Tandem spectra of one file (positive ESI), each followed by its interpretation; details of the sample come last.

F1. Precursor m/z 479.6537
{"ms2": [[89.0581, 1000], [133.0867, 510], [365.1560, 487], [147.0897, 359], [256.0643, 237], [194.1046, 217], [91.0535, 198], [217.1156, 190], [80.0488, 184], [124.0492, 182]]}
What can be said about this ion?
Unknown. Retention 145 s.

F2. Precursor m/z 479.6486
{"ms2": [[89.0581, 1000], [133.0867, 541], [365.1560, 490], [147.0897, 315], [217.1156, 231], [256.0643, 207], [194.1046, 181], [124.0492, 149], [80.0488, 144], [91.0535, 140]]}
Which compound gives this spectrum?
Unassigned. Retention 146 s.

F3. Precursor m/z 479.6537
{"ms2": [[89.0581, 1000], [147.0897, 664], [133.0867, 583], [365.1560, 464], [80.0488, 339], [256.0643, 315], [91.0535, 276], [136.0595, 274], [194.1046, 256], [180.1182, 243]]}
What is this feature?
Not annotated. Retention 145 s.

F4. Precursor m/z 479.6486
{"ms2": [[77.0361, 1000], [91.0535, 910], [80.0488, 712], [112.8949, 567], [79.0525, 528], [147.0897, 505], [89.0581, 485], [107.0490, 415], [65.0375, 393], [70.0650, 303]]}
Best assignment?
By mass alone: 107.0490 C7H7O+, 70.0650 C4H8N+. Possible markers: 70.0650 (proline immonium). Retention 145 s.

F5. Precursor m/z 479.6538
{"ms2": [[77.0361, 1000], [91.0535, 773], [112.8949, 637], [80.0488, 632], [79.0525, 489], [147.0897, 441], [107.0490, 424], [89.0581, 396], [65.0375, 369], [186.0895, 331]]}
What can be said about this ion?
By mass alone: 107.0490 C7H7O+. Retention 145 s.

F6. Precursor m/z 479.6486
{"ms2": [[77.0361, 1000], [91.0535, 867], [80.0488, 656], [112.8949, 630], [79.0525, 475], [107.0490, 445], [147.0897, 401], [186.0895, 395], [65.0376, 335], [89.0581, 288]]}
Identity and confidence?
By mass alone: 107.0490 C7H7O+. Retention 144 s.

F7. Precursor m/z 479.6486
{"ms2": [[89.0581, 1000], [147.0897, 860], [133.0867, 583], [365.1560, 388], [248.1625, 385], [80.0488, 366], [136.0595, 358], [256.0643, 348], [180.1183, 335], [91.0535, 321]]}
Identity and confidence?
No confident match or formula. Retention 144 s.

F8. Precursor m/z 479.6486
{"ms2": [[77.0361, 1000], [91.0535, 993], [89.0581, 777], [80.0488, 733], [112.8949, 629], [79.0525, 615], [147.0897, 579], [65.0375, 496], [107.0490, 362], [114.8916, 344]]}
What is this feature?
By mass alone: 107.0490 C7H7O+. Retention 146 s.

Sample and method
Source given for the study: Water
Material: river water passive sampler extract
Method: in-house method, reversed-phase LC-HRMS
MassIVE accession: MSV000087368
